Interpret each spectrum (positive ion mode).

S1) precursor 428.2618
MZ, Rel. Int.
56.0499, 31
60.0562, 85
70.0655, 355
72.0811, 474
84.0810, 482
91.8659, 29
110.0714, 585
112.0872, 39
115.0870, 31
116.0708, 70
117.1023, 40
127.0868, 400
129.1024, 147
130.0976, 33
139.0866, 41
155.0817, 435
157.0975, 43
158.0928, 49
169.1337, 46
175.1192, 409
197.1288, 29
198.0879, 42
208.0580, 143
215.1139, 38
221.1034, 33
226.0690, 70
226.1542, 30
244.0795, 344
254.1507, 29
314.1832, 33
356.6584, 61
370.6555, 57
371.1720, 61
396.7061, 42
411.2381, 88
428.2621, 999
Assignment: Best ion formula, uncertain: C18H34N7O5+. Retention time: 23 s.
Candidates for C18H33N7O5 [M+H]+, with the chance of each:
- CC(C)C(NC(=O)C(CCCN=C(N)N)NC(=O)C1CCCN1C(=O)CN)C(=O)O 8%
- CC(C)C(NC(=O)C1CCCN1C(=O)CN)C(=O)NC(CCCNC(=N)N)C(=O)O (in silico) 5%
- something else 87%
Peaks:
- 56.0499 C3H6N+
- 70.0655 C4H8N+
- 72.0811 C4H10N+
- 84.0810 C5H10N+
- 110.0714 C5H8N3+
- 112.0872 C5H10N3+
- 115.0870 C5H11N2O+
- 116.0708 C5H10NO2+
- 117.1023 C5H13N2O+
- 127.0868 C6H11N2O+
- 129.1024 C6H13N2O+
- 130.0976 C5H12N3O+
- 139.0866 C7H11N2O+
- 155.0817 C7H11N2O2+
- 157.0975 C7H13N2O2+
- 158.0928 C6H12N3O2+
- 169.1337 C9H17N2O+
- 175.1192 C6H15N4O2+
- 197.1288 C10H17N2O2+
- 198.0879 C8H12N3O3+
- 215.1139 C8H15N4O3+
- 221.1034 C10H13N4O2+
- 254.1507 C12H20N3O3+ loss of C6H14N4O2
- 314.1832 C13H24N5O4+ loss of C5H10N2O
- 428.2621 C18H34N7O5+ (precursor)

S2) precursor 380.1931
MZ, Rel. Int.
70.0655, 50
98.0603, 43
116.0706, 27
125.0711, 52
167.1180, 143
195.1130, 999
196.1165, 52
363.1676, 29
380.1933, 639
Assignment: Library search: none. Ranked ion formulas (unconfirmed): C17H26N5O5+ 0.81. The first would be C17H25N5O5 as [M+H]+. If C17H26N5O5+: fragment formulas: 195.1130 C10H15N2O2+, 167.1180 C9H15N2O+, 125.0711 C6H9N2O+, 98.0603 C5H8NO+, 70.0655 C4H8N+. Retention time: 34 s.

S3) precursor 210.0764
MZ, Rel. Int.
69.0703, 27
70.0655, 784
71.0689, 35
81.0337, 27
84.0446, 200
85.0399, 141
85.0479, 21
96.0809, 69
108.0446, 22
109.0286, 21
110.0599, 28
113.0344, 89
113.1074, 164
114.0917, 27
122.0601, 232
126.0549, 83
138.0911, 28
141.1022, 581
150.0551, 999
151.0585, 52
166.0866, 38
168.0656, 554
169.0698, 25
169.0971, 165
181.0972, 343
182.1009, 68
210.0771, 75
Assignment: Ion C10H12NO4+, likely [M+H]+ of C10H11NO4; structure open. Retention time: 38 s.
Peaks:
- 70.0655 C4H8N+ loss of C6H4O4
- 84.0446 C4H6NO+ loss of C6H6O3
- 96.0809 C6H10N+ loss of C4H2O4
- 122.0601 C7H8NO+ loss of C3H4O3
- 126.0549 C6H8NO2+ loss of C4H4O2
- 150.0551 C8H8NO2+ loss of C2H4O2
- 168.0656 C8H10NO3+ loss of C2H2O
- 210.0771 C10H12NO4+ (precursor)

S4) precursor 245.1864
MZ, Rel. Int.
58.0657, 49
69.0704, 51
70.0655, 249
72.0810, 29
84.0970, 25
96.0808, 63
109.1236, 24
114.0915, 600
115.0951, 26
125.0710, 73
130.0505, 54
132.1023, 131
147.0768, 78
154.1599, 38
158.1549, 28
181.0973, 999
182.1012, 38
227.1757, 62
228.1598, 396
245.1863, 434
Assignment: Ion C12H25N2O3+, likely [M+H]+ of C12H24N2O3; structure open. Class: Carboxylic acids and derivatives. Retention time: 43 s.
Candidates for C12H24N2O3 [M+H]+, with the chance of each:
- 2-(6-aminohexanoylamino)-4-methylpentanoic acid, CC(C)CC(NC(=O)CCCCCN)C(=O)O 9%
- 2-[(5-amino-4-methylpentanoyl)amino]-4-methylpentanoic acid, CC(C)CC(NC(=O)CCC(C)CN)C(=O)O 4%
- something else 87%
Peaks:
- 58.0657 C3H8N+ loss of C9H17NO3
- 69.0704 C5H9+ loss of C7H16N2O3
- 70.0655 C4H8N+ loss of C8H17NO3
- 96.0808 C6H10N+ loss of C6H15NO3
- 114.0915 C6H12NO+ loss of C6H13NO2
- 125.0710 C6H9N2O+ loss of C6H16O2
- 130.0505 C5H8NO3+ loss of C7H17N
- 132.1023 C6H14NO2+ loss of C6H11NO
- 147.0768 C5H11N2O3+ loss of C7H14
- 227.1757 C12H23N2O2+ loss of H2O
- 228.1598 C12H22NO3+ loss of NH3
- 245.1863 C12H25N2O3+ (precursor)

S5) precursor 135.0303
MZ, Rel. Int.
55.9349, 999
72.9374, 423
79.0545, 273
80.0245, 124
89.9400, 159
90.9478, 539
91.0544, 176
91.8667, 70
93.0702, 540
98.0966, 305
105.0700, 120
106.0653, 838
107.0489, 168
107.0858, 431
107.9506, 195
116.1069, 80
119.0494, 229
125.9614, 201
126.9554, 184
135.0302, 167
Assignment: Best ion formula, uncertain: C5H3N4O+. Another ion of the same compound would help confirm this. Some main peaks are unassigned, so the spectrum may be mixed. Retention time: 44 s.

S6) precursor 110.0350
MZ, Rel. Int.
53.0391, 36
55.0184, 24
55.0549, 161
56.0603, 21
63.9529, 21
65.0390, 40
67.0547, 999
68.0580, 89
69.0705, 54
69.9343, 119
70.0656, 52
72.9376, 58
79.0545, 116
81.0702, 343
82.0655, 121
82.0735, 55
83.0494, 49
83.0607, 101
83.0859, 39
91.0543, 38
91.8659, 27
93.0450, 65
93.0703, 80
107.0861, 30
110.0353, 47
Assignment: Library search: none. No confident formula. Retention time: 44 s.

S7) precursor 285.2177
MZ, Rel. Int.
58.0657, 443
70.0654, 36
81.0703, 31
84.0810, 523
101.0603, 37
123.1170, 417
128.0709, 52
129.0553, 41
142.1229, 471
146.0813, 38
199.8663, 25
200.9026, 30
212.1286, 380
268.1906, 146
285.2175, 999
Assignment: Ion C15H29N2O3+, likely [M+H]+ of C15H28N2O3; structure open. Retention time: 45 s.
Candidates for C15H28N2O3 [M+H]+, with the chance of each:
- CC1(C)CC(NC(=O)CCCCC(=O)O)CC(C)(C)N1 10%
- something else 90%
Peaks:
- 58.0657 C3H8N+
- 70.0654 C4H8N+
- 81.0703 C6H9+
- 84.0810 C5H10N+
- 101.0603 C5H9O2+ loss of C10H20N2O
- 123.1170 C9H15+ loss of C6H14N2O3
- 128.0709 C6H10NO2+ loss of C9H19NO
- 129.0553 C6H9O3+ loss of C9H20N2
- 142.1229 C8H16NO+ loss of C7H13NO2
- 146.0813 C6H12NO3+ loss of C9H17N
- 212.1286 C11H18NO3+ loss of C4H11N
- 268.1906 C15H26NO3+ loss of NH3
- 285.2175 C15H29N2O3+ (precursor)

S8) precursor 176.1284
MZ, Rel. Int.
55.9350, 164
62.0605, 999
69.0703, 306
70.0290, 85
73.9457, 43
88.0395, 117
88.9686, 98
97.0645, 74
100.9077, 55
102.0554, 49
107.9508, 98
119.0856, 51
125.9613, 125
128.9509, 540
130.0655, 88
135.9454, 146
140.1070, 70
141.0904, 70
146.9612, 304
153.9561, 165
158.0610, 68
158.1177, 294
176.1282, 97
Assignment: Ion C8H18NO3+, likely [M+H]+ of C8H17NO3; structure open. Retention time: 47 s.
Candidates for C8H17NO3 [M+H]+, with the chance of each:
- 6-hydroxy-N-(2-hydroxyethyl)hexanamide, O=C(CCCCCO)NCCO 10%
- 3-hydroxy-N-(2-hydroxyethyl)hexanamide, CCCC(O)CC(=O)NCCO (in silico) 4%
- something else 86%
Peaks:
- 62.0605 C2H8NO+ loss of C6H10O2
- 69.0703 C5H9+ loss of C3H9NO3
- 70.0290 C3H4NO+ loss of C5H14O2
- 88.0395 C3H6NO2+ loss of C5H12O
- 97.0645 C6H9O+ loss of C2H9NO2
- 102.0554 C4H8NO2+ loss of C4H10O
- 140.1070 C8H14NO+ loss of 2 H2O
- 141.0904 C8H13O2+ loss of H2O + NH3
- 158.1177 C8H16NO2+ loss of H2O
- 176.1282 C8H18NO3+ (precursor)

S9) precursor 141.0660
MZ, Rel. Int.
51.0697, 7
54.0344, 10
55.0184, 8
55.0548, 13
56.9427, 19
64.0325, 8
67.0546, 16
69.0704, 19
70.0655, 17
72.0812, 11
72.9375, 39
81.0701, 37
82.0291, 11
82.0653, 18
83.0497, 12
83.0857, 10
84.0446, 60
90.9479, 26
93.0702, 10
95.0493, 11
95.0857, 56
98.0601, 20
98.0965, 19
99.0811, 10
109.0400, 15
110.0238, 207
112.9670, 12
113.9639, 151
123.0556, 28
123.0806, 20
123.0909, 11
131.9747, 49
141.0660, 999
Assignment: Ion C6H9N2O2+, likely [M+H]+ of C6H8N2O2; structure open. Retention time: 67 s.

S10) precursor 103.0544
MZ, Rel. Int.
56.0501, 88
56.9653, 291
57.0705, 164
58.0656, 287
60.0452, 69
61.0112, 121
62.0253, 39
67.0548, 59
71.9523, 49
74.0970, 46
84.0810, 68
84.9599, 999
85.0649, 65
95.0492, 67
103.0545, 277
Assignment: Best ion formula, uncertain: C8H7+. Another ion of the same compound would help confirm this. Some main peaks are unassigned, so the spectrum may be mixed. Retention time: 68 s.

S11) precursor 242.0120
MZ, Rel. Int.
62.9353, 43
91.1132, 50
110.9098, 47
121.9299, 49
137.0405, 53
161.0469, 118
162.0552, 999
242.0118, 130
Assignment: Best ion formula, uncertain: C9H8NO5S+. Retention time: 111 s.
Peaks:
- 161.0469 C9H7NO2+•
- 162.0552 C9H8NO2+ loss of SO3
- 242.0118 C9H8NO5S+ (precursor)

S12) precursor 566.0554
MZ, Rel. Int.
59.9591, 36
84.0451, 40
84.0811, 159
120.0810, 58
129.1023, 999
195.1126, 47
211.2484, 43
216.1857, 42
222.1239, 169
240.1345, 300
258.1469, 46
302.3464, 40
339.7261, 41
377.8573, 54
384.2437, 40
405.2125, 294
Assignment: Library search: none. No confident formula. Low-mass fragments fit 129.1023 C6H13N2O+, 120.0810 C8H10N+, 84.0811 C5H10N+. Commonly read as 84.0811 (lysine or pipecolate immonium), though other structures fit. Retention time: 124 s.

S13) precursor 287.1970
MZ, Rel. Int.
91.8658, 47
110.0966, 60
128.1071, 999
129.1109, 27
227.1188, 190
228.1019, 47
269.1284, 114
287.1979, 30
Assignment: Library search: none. Ranked ion formulas (unconfirmed): C14H27N2O4+ 0.47. Low-mass fragments fit 128.1071 C7H14NO+, 110.0966 C7H12N+. Retention time: 127 s.

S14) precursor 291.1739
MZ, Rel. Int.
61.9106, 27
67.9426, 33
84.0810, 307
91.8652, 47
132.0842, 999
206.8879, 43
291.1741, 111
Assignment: Ion C13H27N2O3S+, likely [M+H]+ of C13H26N2O3S; structure open. Class: Carboxylic acids and derivatives. A better scan would help confirm this. Retention time: 133 s.
Peaks:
- 84.0810 C5H10N+
- 132.0842 C6H14NS+ loss of C7H13NO3
- 291.1741 C13H27N2O3S+ (precursor)

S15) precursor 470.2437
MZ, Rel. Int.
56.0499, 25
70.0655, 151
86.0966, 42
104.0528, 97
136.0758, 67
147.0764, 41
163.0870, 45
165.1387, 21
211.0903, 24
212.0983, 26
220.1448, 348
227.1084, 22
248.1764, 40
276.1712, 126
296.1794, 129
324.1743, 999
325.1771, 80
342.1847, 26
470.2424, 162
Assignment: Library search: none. No confident formula. Low-mass fragments fit 136.0758 C8H10NO+, 70.0655 C4H8N+. Commonly read as 70.0655 (proline immonium), though other structures fit. Retention time: 138 s.

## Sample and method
Species: Pseudomonas psychrophila
Mass spectrometer: Q Exactive
Preparation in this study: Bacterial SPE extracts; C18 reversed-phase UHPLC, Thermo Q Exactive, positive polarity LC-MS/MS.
Dose: 3 mM
Method: C18 RP, positive, Q Exactive
Treatment: 3 mM iron added
Project: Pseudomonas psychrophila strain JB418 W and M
Tags: bacteria, cheese culture
